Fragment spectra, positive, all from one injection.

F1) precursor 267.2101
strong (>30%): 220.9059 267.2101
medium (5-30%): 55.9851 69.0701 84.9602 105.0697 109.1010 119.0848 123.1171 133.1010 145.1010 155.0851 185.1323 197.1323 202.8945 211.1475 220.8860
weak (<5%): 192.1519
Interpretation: Ion formula C20H27+; adduct and structure open. tR 8.1 min.
Peaks: 69.0701 = C5H9+ (loss of C15H18); 105.0697 = C8H9+ (loss of C12H18); 109.1010 = C8H13+ (loss of C12H14); 119.0848 = C9H11+ (loss of C11H16); 123.1171 = C9H15+ (loss of C11H12); 133.1010 = C10H13+ (loss of C10H14); 145.1010 = C11H13+ (loss of C9H14); 155.0851 = C12H11+ (loss of C8H16); 185.1323 = C14H17+ (loss of C6H10); 197.1323 = C15H17+ (loss of C5H10); 211.1475 = C16H19+ (loss of C4H8); 267.2101 = C20H27+ (precursor)

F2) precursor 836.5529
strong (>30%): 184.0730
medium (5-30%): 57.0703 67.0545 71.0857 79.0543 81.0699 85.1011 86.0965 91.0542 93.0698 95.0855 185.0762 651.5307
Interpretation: Tentative composition C48H80NNaO7P+. Another ion of the same compound would help confirm this. tR 8.2 min.
Peaks: 57.0703 = C4H9+; 67.0545 = C5H7+; 71.0857 = C5H11+; 79.0543 = C6H7+; 81.0699 = C6H9+; 85.1011 = C6H13+; 86.0965 = C5H12N+; 91.0542 = C7H7+; 93.0698 = C7H9+; 95.0855 = C7H11+

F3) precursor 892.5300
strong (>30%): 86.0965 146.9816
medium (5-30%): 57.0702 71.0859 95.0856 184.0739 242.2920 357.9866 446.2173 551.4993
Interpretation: Fragments with one fitting formula: 95.0856 C7H11+, 86.0965 C5H12N+, 71.0859 C5H11+, 57.0702 C4H9+. tR 8.4 min.

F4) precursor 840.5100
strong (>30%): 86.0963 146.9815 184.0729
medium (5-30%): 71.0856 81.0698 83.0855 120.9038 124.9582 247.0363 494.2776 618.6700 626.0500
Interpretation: Fragments with one fitting formula: 86.0963 C5H12N+, 83.0855 C6H11+, 81.0698 C6H9+, 71.0856 C5H11+. tR 8.7 min.

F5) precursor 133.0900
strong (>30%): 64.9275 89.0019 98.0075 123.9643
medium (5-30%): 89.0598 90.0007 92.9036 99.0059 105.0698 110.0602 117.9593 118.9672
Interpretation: Fragments with one fitting formula: 105.0698 C8H9+. tR 8.8 min.

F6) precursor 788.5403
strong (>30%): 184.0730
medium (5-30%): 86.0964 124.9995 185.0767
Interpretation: Probably PS 36:2, C42H78NO10P, as [M+H]+. tR 9.0 min.
Peaks: 86.0964 = C5H12N+; 124.9995 = C2H6O4P+; 184.0730 = C5H15NO4P+

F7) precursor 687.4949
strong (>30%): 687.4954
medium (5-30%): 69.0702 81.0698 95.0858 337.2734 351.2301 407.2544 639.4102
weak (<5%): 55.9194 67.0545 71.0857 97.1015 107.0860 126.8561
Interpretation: Ranked ion formulas (unconfirmed): C38H72O8P+ 0.83. The first would be C38H71O8P as [M+H]+. Assuming C38H72O8P+: peaks explained: 407.2544 C20H40O6P+, 337.2734 C21H37O3+, 107.0860 C8H11+, 97.1015 C7H13+, 95.0858 C7H11+, 81.0698 C6H9+, 71.0857 C5H11+, 69.0702 C5H9+, 67.0545 C5H7+. tR 10.1 min.

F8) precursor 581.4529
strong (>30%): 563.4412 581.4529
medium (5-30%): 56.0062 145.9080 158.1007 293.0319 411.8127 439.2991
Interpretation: Ranked ion formulas (unconfirmed): C33H61N2O6+ 0.10. tR 10.1 min.

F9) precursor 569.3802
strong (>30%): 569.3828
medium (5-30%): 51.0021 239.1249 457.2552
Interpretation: Likely formula C33H54O6 ([M+Na]+, ion C33H54NaO6+). tR 10.1 min.
Peaks: 239.1249 = C11H20NaO4+; 457.2552 = C25H38NaO6+ (loss of C8H16); 569.3828 = C33H54NaO6+ (precursor)
Structure candidates for C33H54O6 [M+Na]+, most likely first: 0.40 Tris(2-ethylhexyl)trimellitate, CCCCC(CC)COC(=O)c1ccc(C(=O)OCC(CC)CCCC)c(C(=O)OCC(CC)CCCC)c1; 0.15 trioctyl benzene-1,2,4-tricarboxylate, CCCCCCCCOC(=O)c1ccc(C(=O)OCCCCCCCC)c(C(=O)OCCCCCCCC)c1; 0.14 trioctan-2-yl benzene-1,2,4-tricarboxylate, CCCCCCC(C)OC(=O)c1ccc(C(=O)OC(C)CCCCCC)c(C(=O)OC(C)CCCCCC)c1; 0.09 tris(6-methylheptyl) benzene-1,2,4-tricarboxylate, CC(C)CCCCCOC(=O)c1ccc(C(=O)OCCCCCC(C)C)c(C(=O)OCCCCCC(C)C)c1; 0.04 trioctan-3-yl benzene-1,2,4-tricarboxylate, CCCCCC(CC)OC(=O)c1ccc(C(=O)OC(CC)CCCCC)c(C(=O)OC(CC)CCCCC)c1; 0.18 something else

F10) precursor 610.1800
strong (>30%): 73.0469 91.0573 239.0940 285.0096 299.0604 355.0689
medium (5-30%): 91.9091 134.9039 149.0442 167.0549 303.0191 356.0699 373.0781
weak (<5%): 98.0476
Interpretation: Reads as siloxane background ion. tR 10.4 min.

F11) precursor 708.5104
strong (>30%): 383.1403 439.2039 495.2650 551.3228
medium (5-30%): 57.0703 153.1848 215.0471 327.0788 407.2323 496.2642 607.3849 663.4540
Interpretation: Precursor loses C2H7N to 663.4540. Fragments with one fitting formula: 57.0703 C4H9+. tR 10.5 min.

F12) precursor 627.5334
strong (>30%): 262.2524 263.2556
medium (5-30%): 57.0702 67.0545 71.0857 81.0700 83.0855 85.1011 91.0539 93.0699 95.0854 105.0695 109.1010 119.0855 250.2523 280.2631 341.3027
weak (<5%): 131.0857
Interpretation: Tentative composition C41H71O4+. This spectrum alone may not be enough to confirm it. Some main peaks are unassigned, so the spectrum may be mixed. tR 11.2 min.

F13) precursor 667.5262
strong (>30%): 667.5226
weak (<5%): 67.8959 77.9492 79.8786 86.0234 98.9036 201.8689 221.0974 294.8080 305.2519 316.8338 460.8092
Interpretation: Reads as inorganic or metal-containing ion. tR 11.2 min.

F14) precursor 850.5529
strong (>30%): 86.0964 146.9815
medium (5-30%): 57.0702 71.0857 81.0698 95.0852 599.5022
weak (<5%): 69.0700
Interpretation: Fragments with one fitting formula: 95.0852 C7H11+, 86.0964 C5H12N+, 81.0698 C6H9+, 71.0857 C5H11+, 57.0702 C4H9+. Often a marker: 86.0964 (leucine or isoleucine immonium); isomers are possible. tR 11.8 min.

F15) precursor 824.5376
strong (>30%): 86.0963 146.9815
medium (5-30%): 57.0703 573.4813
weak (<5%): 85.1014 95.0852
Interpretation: Fragments with one fitting formula: 86.0963 C5H12N+, 57.0703 C4H9+. tR 11.8 min.

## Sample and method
Species: Mus musculus
Acquired on: Q Exactive
Preparation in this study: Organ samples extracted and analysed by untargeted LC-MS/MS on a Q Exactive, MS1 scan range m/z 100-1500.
Material: lung
Sex: female
Study: ABX 3D Mouse Plates 22-28
